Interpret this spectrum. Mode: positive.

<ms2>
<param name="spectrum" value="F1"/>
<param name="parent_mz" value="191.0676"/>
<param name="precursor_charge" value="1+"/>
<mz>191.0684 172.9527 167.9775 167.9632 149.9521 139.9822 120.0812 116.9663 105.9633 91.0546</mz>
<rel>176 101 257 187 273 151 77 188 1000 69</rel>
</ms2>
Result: Tentative composition C9H12NaO3+. This ion alone may not settle the call. Much of the strong signal is not assigned to this ion. It comes off at 1.2 min.

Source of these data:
Sample origin: Golden Syrian hamster
Mass spectrometer: Q Exactive Plus
Study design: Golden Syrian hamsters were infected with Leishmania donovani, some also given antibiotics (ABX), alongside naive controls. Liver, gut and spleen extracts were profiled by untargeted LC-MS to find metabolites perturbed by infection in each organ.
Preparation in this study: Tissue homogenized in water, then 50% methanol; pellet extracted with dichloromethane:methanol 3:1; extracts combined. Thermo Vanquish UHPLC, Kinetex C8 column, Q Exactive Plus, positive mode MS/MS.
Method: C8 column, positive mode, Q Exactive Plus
Health: infected with Leishmania donovani
Material: liver
Treatment: antibiotics
Title: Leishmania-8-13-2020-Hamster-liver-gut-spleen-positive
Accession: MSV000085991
